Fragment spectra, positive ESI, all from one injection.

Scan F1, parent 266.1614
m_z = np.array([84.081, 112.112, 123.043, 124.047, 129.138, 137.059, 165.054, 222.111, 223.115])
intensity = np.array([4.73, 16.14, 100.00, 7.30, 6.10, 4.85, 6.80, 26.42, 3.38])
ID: Ranked ion formulas (unconfirmed): C12H20N5O2+ 0.17. Fragments with one fitting formula: 129.138 C7H17N2+, 112.112 C7H14N+. Eluted at 95 s.

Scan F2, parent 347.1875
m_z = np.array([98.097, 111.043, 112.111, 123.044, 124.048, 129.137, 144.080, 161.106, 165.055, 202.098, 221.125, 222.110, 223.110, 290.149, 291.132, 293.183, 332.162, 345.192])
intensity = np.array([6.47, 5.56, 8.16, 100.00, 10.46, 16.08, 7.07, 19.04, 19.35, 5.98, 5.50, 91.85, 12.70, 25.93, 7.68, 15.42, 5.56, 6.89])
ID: Fragments with one fitting formula: 161.106 C10H13N2+, 129.137 C7H17N2+, 112.111 C7H14N+, 98.097 C6H12N+. Eluted at 95 s.

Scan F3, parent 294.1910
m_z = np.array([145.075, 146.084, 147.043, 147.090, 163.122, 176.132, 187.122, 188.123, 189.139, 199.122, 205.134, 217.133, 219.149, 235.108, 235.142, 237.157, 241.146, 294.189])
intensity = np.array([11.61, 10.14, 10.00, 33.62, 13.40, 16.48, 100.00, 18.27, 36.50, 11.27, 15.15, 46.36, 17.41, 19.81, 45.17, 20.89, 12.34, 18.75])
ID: C14H24N5O2+; most likely C14H23N5O2 as [M+H]+. No structure assigned. A better scan would help confirm this. Eluted at 98 s.
Peak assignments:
  145.075: C9H9N2+
  147.043: C9H7O2+
  147.090: C9H11N2+
  163.122: C10H15N2+
  187.122: C12H15N2+
  189.139: C12H17N2+
  199.122: C13H15N2+
  205.134: C12H17N2O+
  217.133: C13H17N2O+
  219.149: C13H19N2O+
  235.142: C13H19N2O2+
  294.189: precursor

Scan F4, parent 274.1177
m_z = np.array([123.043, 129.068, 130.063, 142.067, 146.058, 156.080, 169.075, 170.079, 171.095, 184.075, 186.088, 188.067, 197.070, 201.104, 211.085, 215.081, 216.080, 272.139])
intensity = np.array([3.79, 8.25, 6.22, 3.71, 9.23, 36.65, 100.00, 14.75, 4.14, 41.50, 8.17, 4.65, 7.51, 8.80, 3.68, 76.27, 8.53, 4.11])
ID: Ranked ion formulas (unconfirmed): C14H16N3O3+ 0.79. The first would be C14H15N3O3 as [M+H]+. Under C14H16N3O3+: main product ions: 215.081 C12H11N2O2+, 197.070 C12H9N2O+, 186.088 C7H12N3O3+, 184.075 C12H10NO+, 169.075 C11H9N2+, 156.080 C11H10N+, 146.058 C9H8NO+, 129.068 C10H9+. Eluted at 100 s.

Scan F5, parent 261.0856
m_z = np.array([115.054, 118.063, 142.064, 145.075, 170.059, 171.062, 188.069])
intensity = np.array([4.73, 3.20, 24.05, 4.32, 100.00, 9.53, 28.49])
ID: [M+H]+ of C13H12N2O4; best candidate, uncertain: O=C(O)C1Cc2c([nH]c3ccccc23)C(C(=O)O)N1. Eluted at 106 s.
Structure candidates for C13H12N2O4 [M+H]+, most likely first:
  O=C(O)C1Cc2c([nH]c3ccccc23)C(C(=O)O)N1, p=59%
  none of these, p=41%
Peak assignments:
  115.054: C9H7+
  142.064: C10H8N+
  145.075: C9H9N2+
  170.059: C11H8NO+
  188.069: C11H10NO2+

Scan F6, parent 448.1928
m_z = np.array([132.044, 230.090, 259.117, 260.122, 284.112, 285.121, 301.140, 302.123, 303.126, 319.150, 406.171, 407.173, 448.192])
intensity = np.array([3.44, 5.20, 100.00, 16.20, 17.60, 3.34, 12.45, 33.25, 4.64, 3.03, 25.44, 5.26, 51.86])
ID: [M+H]+ of C19H25N7O6; best candidate, uncertain: NC1=NC2NCC(CNc3ccc(C(=O)NC(CCC(=O)O)C(=O)O)cc3)NC2C(=O)N1. Eluted at 108 s.
Structure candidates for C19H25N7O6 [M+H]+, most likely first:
  NC1=NC2NCC(CNc3ccc(C(=O)NC(CCC(=O)O)C(=O)O)cc3)NC2C(=O)N1, p=59%
  none of these, p=41%
Peak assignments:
  302.123: C14H16N5O3+
  406.171: C18H24N5O6+
  448.192: precursor

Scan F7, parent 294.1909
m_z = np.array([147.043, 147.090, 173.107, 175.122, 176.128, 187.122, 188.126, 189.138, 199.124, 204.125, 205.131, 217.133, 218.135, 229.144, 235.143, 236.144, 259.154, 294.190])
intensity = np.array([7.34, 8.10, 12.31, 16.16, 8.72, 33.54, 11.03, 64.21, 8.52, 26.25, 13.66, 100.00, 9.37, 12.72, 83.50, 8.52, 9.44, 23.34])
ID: C14H24N5O2+; most likely C14H23N5O2 as [M+H]+. No structure assigned. A better scan would help confirm this. Eluted at 111 s.
Peak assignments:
  147.043: C9H7O2+
  147.090: C9H11N2+
  173.107: C11H13N2+
  175.122: C11H15N2+
  187.122: C12H15N2+
  189.138: C12H17N2+
  217.133: C13H17N2O+
  229.144: C13H17N4+
  235.143: C13H19N2O2+
  259.154: C14H19N4O+
  294.190: precursor

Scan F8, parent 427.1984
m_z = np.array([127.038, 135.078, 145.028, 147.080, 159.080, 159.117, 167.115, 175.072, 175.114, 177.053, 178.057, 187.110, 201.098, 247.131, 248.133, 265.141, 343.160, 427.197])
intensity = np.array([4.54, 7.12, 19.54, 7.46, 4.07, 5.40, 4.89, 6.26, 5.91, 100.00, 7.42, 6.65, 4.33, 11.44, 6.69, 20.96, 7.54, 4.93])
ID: Ion formula probably C21H31O9+. A better scan would help confirm this. Eluted at 112 s.
Peak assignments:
  127.038: C6H7O3+
  145.028: C9H5O2+
  147.080: C10H11O+
  159.080: C11H11O+
  159.117: C12H15+
  177.053: C10H9O3+
  187.110: C13H15O+
  247.131: C15H19O3+
  265.141: C15H21O4+
  427.197: precursor

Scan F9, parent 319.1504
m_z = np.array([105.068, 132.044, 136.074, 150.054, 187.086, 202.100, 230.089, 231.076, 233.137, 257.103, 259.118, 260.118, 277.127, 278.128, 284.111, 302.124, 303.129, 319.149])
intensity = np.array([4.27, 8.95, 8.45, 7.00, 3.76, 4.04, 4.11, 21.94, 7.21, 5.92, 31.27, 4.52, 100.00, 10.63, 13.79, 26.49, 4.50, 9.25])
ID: Ion formula probably C14H19N6O3+. A better scan would help confirm this. Eluted at 116 s.
Peak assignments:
  105.068: C8H9+
  132.044: C8H6NO+
  136.074: C8H10NO+
  150.054: C8H8NO2+
  231.076: C12H11N2O3+
  233.137: C12H17N4O+
  257.103: C13H13N4O2+
  259.118: C13H15N4O2+
  277.127: C13H17N4O3+
  284.111: C14H14N5O2+
  302.124: C14H16N5O3+
  319.149: precursor

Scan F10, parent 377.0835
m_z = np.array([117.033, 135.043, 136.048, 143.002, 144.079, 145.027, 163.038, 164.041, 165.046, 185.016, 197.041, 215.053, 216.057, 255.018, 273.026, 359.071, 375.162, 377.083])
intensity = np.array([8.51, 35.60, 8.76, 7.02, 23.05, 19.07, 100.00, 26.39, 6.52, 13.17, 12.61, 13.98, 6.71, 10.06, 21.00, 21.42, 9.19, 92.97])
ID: [M+Na]+ of C16H18O9; best candidate, uncertain: Chlorogenic Acid, O=C(C=Cc1ccc(O)c(O)c1)OC1CC(O)(C(=O)O)CC(O)C1O. Eluted at 120 s.
Structure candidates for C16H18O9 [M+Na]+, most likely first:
  Chlorogenic Acid, O=C(C=Cc1ccc(O)c(O)c1)OC1CC(O)(C(=O)O)CC(O)C1O, p=54%
  Cryptochlorogenic acid, O=C(C=Cc1ccc(O)c(O)c1)OC1C(O)CC(O)(C(=O)O)CC1O, p=13%
  1-Caffeoylquinic acid, O=C(C=Cc1ccc(O)c(O)c1)OC1(C(=O)O)CC(O)C(O)C(O)C1, p=5%
  none of these, p=28%
Peak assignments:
  117.033: C8H5O+
  135.043: C8H7O2+
  145.027: C9H5O2+
  163.038: C9H7O3+
  197.041: C7H10NaO5+
  359.071: C16H16NaO8+
  377.083: precursor

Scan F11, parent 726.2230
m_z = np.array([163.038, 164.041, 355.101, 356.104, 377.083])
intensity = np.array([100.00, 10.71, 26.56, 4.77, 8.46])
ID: Likely Chlorogenic Acid, O=C(C=Cc1ccc(O)c(O)c1)OC1CC(O)(C(=O)O)CC(O)C1O or a close isomer (C16H18O9, [2M+NH4]+). This ion alone may not settle the call. Eluted at 123 s.
Peak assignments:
  163.038: C9H7O3+
  355.101: C16H19O9+

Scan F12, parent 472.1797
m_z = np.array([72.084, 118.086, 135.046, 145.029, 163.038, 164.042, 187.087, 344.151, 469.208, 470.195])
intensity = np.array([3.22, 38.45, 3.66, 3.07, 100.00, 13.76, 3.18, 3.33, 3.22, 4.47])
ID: C21H30NO11+; most likely C21H29NO11 as [M+H]+. No structure assigned. Eluted at 125 s.
Peak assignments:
  118.086: C5H12NO2+
  163.038: C9H7O3+

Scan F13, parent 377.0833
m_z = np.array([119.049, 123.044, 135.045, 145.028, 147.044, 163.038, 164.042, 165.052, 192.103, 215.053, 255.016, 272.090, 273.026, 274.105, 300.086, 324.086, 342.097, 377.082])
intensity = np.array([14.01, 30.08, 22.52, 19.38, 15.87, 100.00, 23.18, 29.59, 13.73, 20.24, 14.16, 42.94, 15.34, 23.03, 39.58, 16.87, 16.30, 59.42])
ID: Likely Chlorogenic Acid, O=C(C=Cc1ccc(O)c(O)c1)OC1CC(O)(C(=O)O)CC(O)C1O or a close isomer (C16H18O9, [M+Na]+). Eluted at 127 s.
Structure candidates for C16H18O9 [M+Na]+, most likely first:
  Chlorogenic Acid, O=C(C=Cc1ccc(O)c(O)c1)OC1CC(O)(C(=O)O)CC(O)C1O, p=28%
  Cryptochlorogenic acid, O=C(C=Cc1ccc(O)c(O)c1)OC1C(O)CC(O)(C(=O)O)CC1O, p=10%
  1-Caffeoylquinic acid, O=C(C=Cc1ccc(O)c(O)c1)OC1(C(=O)O)CC(O)C(O)C(O)C1, p=6%
  O=C(C=Cc1ccc(O)c(O)c1)OC1CC(O)CC(O)(C(=O)O)C1O, p=5%
  3-O-caffeoyl-2-(2-propyl)-2-hydroxybutanedioic acid, CC(C)C(O)(C(=O)O)C(OC(=O)C=Cc1ccc(O)c(O)c1)C(=O)O, p=4%
  none of these, p=47%
Peak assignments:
  119.049: C8H7O+
  123.044: C7H7O2+
  145.028: C9H5O2+
  147.044: C9H7O2+
  163.038: C9H7O3+
  165.052: C7H10NaO3+
  377.082: precursor

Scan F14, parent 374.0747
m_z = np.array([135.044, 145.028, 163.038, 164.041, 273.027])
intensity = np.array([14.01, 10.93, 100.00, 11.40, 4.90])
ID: Ranked ion formulas (unconfirmed): C13H17N3O8P+ 0.21; C14H17ClN3O7+ 0.10. Eluted at 129 s.

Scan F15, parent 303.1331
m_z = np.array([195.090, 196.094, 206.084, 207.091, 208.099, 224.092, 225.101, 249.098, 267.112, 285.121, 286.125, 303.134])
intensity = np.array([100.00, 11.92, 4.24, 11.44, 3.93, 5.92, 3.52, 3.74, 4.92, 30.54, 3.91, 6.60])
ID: [M+H]+ of C16H18N2O4; best candidate, uncertain: Aspergillspin B, OCC(O)C(O)CC(O)c1nccc2c1[nH]c1ccccc12. Class: Harmala alkaloids. Eluted at 132 s.
Structure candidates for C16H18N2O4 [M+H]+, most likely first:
  Aspergillspin B, OCC(O)C(O)CC(O)c1nccc2c1[nH]c1ccccc12, p=63%
  none of these, p=37%
Peak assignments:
  195.090: C13H11N2+
  207.091: C14H11N2+
  224.092: C11H14NO4+
  267.112: C16H15N2O2+
  285.121: C16H17N2O3+
  303.134: precursor

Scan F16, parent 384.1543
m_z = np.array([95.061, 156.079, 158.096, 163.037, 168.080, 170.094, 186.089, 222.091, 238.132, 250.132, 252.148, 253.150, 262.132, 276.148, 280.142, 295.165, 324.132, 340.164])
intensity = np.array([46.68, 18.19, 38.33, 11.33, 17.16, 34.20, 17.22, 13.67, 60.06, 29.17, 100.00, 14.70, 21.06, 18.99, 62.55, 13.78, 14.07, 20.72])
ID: Probably not a sample metabolite as such: calcium adduct ion, CaC16H28N2O6+. Eluted at 134 s.

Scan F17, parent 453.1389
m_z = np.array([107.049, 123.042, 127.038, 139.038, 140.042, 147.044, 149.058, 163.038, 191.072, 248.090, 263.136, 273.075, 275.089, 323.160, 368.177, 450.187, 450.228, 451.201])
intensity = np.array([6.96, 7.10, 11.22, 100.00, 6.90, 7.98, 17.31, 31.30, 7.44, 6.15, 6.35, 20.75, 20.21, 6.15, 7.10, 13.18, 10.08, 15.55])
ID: C21H25O11+; most likely C21H24O11 as [M+H]+. No structure assigned. Eluted at 135 s.
Peak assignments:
  107.049: C7H7O+
  123.042: C7H7O2+
  127.038: C6H7O3+
  139.038: C7H7O3+
  147.044: C9H7O2+
  163.038: C9H7O3+
  273.075: C15H13O5+
  275.089: C15H15O5+

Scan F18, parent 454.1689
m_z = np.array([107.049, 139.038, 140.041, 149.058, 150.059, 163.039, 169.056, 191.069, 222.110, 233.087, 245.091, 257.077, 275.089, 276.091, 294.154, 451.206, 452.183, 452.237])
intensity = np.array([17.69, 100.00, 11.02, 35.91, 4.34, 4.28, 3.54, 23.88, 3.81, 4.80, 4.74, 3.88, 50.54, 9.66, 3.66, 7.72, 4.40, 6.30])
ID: Likely OCC1OC(Oc2cc(O)c3c(c2)OC(c2ccc(O)cc2)C(O)C3)C(O)C(O)C1O or a close isomer (C21H24O10, [M+NH4]+). Class: Flavonoids. Eluted at 151 s.
Structure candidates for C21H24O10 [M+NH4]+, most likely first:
  OCC1OC(Oc2cc(O)c3c(c2)OC(c2ccc(O)cc2)C(O)C3)C(O)C(O)C1O, p=23%
  O=C(Cc1ccc(O)cc1)Cc1c(O)cc(O)cc1OC1OC(CO)C(O)C(O)C1O, p=4%
  none of these, p=73%
Peak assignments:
  107.049: C7H7O+
  139.038: C7H7O3+
  149.058: C9H9O2+
  163.039: C9H7O3+
  191.069: C11H11O3+
  275.089: C15H15O5+

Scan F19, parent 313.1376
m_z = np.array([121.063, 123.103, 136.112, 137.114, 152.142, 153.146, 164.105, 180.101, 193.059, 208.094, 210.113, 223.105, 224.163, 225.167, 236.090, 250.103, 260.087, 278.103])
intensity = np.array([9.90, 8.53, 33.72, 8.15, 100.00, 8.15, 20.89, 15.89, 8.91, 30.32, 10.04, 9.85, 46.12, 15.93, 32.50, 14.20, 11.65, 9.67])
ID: Ion formula probably C14H21N2O6+. A better scan would help confirm this. Eluted at 153 s.
Peak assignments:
  121.063: C8H9O+
  136.112: C9H14N+
  152.142: C10H18N+
  180.101: C10H14NO2+
  193.059: C9H9N2O3+
  210.113: C11H16NO3+
  236.090: C12H14NO4+
  278.103: C14H16NO5+

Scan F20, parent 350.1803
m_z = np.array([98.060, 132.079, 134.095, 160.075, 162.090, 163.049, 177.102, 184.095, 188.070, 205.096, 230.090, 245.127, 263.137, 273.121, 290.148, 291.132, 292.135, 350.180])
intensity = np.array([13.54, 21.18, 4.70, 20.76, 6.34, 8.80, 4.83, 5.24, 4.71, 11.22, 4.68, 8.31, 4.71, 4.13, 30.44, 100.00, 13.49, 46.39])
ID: C16H24N5O4+; most likely C16H23N5O4 as [M+H]+. No structure assigned. Eluted at 153 s.
Peak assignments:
  98.060: C5H8NO+
  132.079: C9H10N+
  134.095: C9H12N+
  160.075: C10H10NO+
  162.090: C10H12NO+
  163.049: C8H7N2O2+
  177.102: C10H13N2O+
  188.070: C11H10NO2+
  205.096: C11H13N2O2+
  230.090: C12H12N3O2+
  245.127: C14H17N2O2+
  263.137: C14H19N2O3+
  273.121: C15H17N2O3+
  290.148: C15H20N3O3+
  291.132: C15H19N2O4+
  350.180: precursor

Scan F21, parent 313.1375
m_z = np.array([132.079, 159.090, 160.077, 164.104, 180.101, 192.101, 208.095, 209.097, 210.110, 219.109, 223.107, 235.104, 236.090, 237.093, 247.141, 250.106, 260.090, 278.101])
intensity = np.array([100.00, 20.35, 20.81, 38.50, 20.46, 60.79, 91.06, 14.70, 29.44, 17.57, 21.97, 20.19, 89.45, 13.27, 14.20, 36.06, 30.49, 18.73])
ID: Ion formula probably C14H21N2O6+. Eluted at 159 s.
Peak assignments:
  132.079: C9H10N+
  159.090: C10H11N2+
  180.101: C10H14NO2+
  192.101: C11H14NO2+
  208.095: C11H14NO3+
  210.110: C11H16NO3+
  223.107: C11H15N2O3+
  236.090: C12H14NO4+
  250.106: C13H16NO4+
  260.090: C14H14NO4+
  278.101: C14H16NO5+

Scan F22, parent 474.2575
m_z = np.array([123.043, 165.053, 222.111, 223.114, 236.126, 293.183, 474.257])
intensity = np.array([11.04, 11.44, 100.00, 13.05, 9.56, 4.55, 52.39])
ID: [M+H]+ of C25H35N3O6, probably Di-dihydrocaffeoyl spermidine, O=C(CCc1ccc(O)c(O)c1)NCCCCNCCCNC(=O)CCc1ccc(O)c(O)c1. Class: Phenols. Eluted at 162 s.
Structure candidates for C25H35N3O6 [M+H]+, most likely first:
  Di-dihydrocaffeoyl spermidine, O=C(CCc1ccc(O)c(O)c1)NCCCCNCCCNC(=O)CCc1ccc(O)c(O)c1, p=81%
  NCCCCN(CCCNC(=O)CCc1ccc(O)c(O)c1)C(=O)CCc1ccc(O)c(O)c1, p=6%
  NCCCNCCCCN(C(=O)CCc1ccc(O)c(O)c1)C(=O)CCc1ccc(O)c(O)c1, p=3%
  NCCCN(CCCCNC(=O)CCc1ccc(O)c(O)c1)C(=O)CCc1ccc(O)c(O)c1, p=3%
  none of these, p=7%
Peak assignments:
  123.043: C7H7O2+
  165.053: C9H9O3+
  222.111: C12H16NO3+
  236.126: C13H18NO3+
  293.183: C16H25N2O3+
  474.257: precursor

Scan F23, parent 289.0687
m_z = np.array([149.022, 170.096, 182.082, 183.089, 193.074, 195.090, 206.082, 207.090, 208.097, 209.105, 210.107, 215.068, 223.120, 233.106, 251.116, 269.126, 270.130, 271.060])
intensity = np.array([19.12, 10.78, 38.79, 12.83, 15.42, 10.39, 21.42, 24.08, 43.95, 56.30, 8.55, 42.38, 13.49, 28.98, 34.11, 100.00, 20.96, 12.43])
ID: Composition C15H13O6+; not identified further. Much of the strong signal is not assigned to this ion. Eluted at 162 s.

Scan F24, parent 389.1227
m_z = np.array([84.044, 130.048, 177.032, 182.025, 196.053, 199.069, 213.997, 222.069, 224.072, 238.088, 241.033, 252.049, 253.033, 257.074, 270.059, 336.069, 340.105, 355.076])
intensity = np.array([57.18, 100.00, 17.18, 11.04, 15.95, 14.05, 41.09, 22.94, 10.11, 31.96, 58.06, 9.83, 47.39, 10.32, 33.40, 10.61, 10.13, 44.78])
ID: Fragments with one fitting formula: 84.044 C4H6NO+. Possible markers: 84.044 (glutamate or glutamine fragment). Eluted at 180 s.

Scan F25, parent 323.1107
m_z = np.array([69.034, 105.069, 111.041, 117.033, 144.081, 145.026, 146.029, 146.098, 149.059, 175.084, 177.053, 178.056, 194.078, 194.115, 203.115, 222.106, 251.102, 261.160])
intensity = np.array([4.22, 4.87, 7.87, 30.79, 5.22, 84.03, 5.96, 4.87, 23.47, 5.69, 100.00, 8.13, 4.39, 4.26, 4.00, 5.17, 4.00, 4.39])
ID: C16H19O7+; most likely C16H18O7 as [M+H]+. No structure assigned. A better scan would help confirm this. Eluted at 183 s.
Peak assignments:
  69.034: C4H5O+
  105.069: C8H9+
  117.033: C8H5O+
  145.026: C9H5O2+
  149.059: C9H9O2+
  177.053: C10H9O3+

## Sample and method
Sample origin: Solanum tuberosum
Instrument: maXis
Study design: Metabolite profiling of potato samples, probably covering several varieties or preparations with three replicates each. The runs include blanks and standard mixes.
Preparation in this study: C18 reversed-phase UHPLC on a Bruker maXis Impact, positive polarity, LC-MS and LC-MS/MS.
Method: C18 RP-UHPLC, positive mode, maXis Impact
Dataset: Food potato 2018
